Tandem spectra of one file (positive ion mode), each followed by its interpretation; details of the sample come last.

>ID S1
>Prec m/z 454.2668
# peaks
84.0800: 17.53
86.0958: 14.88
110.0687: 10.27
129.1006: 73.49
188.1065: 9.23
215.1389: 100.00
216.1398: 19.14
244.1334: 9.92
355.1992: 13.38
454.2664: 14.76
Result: Ion C21H36N5O6+, likely [M+H]+ of C21H35N5O6; structure open. A better scan would help confirm this. Estimated probability 0.72. RT 1.8 min.
Peak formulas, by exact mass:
  84.0800: C5H10N+
  86.0958: C5H12N+
  188.1065: C12H14NO+
  215.1389: C10H19N2O3+
  244.1334: C15H18NO2+
  454.2664: precursor
Possible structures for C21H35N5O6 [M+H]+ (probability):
  CC(C)C(NC(=O)C1CCCN1C(=O)C(CCCCN)NC(=O)C1CCC(=O)N1)C(=O)O (in silico) (16%)
  other (84%)

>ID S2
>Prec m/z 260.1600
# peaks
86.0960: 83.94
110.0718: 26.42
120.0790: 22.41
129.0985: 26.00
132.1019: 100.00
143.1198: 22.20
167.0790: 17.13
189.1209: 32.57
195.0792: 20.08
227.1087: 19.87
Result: Ion C11H22N3O4+, likely [M+H]+ of C11H21N3O4; structure open. Likely class: Carboxylic acids and derivatives. Estimated probability 0.80. RT 1.8 min.
Peak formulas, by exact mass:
  86.0960: C5H12N+
  110.0718: C5H8N3+
  132.1019: C6H14NO2+
Possible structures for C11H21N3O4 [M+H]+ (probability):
  Gly-Ala-Ile, CCC(C)C(NC(=O)C(C)NC(=O)CN)C(=O)O (12%)
  Ala-Gly-Ile, CCC(C)C(NC(=O)CNC(=O)C(C)N)C(=O)O (8%)
  other (80%)

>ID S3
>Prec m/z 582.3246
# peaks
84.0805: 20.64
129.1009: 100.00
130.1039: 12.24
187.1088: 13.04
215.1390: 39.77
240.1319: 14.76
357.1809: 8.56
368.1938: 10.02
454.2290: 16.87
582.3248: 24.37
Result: Ion C26H44N7O8+, likely [M+H]+ of C26H43N7O8; structure open. Estimated probability 0.80. RT 1.7 min.
Peak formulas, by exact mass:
  84.0805: C5H10N+
  129.1009: C6H13N2O+
  187.1088: C11H13N3+•
  215.1390: C10H19N2O3+
  368.1938: C16H26N5O5+
  582.3248: precursor
Possible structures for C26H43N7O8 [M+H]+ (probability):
  CC(C)C(NC(=O)C1CCCN1C(=O)C(CCCCN)NC(=O)C(CCC(N)=O)NC(=O)C1CCC(=O)N1)C(=O)O (in silico) (14%)
  other (86%)

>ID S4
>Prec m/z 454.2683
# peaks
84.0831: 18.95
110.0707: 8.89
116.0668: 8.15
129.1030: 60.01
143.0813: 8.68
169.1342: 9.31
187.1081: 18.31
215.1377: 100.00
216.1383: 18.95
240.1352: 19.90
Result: Tentative composition C21H36N5O6+. A better scan would help confirm this. Estimated probability 0.65. RT 1.8 min.
Peak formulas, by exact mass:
  110.0707: C5H8N3+
  143.0813: C6H11N2O2+
  187.1081: C8H15N2O3+
  215.1377: C10H19N2O3+
Possible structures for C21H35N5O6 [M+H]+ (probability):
  CC(C)C(NC(=O)C1CCCN1C(=O)C(CCCCN)NC(=O)C1CCC(=O)N1)C(=O)O (in silico) (14%)
  other (86%)

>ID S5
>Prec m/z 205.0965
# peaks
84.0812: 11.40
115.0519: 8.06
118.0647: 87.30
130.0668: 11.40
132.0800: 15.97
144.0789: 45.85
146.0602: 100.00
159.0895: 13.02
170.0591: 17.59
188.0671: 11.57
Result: Tentatively Tryptophan, NC(Cc1c[nH]c2ccccc12)C(=O)O (C11H12N2O2, [M+H]+). Likely class: Indoles and derivatives. Estimated probability 0.69. RT 1.9 min.
Peak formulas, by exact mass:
  84.0812: C5H10N+
  118.0647: C8H8N+ (C3H5NO2 lost)
  132.0800: C9H10N+ (C2H3NO2 lost)
  146.0602: C9H8NO+ (C2H5NO lost)
  170.0591: C11H8NO+ (H2O + NH3 lost)
Possible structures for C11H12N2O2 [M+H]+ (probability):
  Tryptophan, NC(Cc1c[nH]c2ccccc12)C(=O)O (69%)
  other (31%)

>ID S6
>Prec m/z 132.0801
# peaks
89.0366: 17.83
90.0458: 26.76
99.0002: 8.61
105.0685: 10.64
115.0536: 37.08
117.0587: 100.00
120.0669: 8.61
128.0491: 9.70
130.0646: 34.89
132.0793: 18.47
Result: Ion formula C9H10N+; adduct and structure open. A better scan would help confirm this. RT 1.9 min.

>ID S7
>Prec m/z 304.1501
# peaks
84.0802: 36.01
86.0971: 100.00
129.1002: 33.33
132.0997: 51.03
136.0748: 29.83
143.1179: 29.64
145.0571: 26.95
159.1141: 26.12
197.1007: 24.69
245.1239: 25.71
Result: Ion formula C12H22N3O6+; adduct and structure open. A better scan would help confirm this. Estimated probability 0.97. RT 1.8 min.
Peak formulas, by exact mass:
  84.0802: C5H10N+
  86.0971: C5H12N+
  136.0748: C8H10NO+
  143.1179: C7H15N2O+
  197.1007: C7H17O6+
Possible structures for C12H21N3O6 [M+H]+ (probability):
  Asp-Gly-Leu, CC(C)CC(NC(=O)CNC(=O)C(N)CC(=O)O)C(=O)O (13%)
  Gly-Asp-Ile, CCC(C)C(NC(=O)C(CC(=O)O)NC(=O)CN)C(=O)O (12%)
  Asp-Gly-Ile, CCC(C)C(NC(=O)CNC(=O)C(N)CC(=O)O)C(=O)O (12%)
  Gly-Asp-Leu, CC(C)CC(NC(=O)C(CC(=O)O)NC(=O)CN)C(=O)O (7%)
  other (56%)

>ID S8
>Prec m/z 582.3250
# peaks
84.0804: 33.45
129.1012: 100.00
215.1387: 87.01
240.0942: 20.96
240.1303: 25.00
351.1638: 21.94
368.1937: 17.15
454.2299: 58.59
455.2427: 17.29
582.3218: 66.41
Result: Ion C26H44N7O8+, likely [M+H]+ of C26H43N7O8; structure open. Estimated probability 0.78. RT 1.7 min.
Peak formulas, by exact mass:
  84.0804: C5H10N+
  129.1012: C6H13N2O+
  215.1387: C10H19N2O3+
  240.1303: C6H18N5O5+
  351.1638: C16H23N4O5+
  368.1937: C16H26N5O5+
  582.3218: precursor
Possible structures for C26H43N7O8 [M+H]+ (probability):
  CC(C)C(NC(=O)C1CCCN1C(=O)C(CCCCN)NC(=O)C(CCC(N)=O)NC(=O)C1CCC(=O)N1)C(=O)O (in silico) (14%)
  other (86%)

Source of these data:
Acquired on: maXis
Sample: strain: Veillonella sp. 3_1_44; time: 72 h anaerobic incubation; extract: methanol; run type: medium control; method: polar C18 reverse phase, positive ESI, maXis Q-ToF; medium: reinforced clostridial medium with bile salts
Data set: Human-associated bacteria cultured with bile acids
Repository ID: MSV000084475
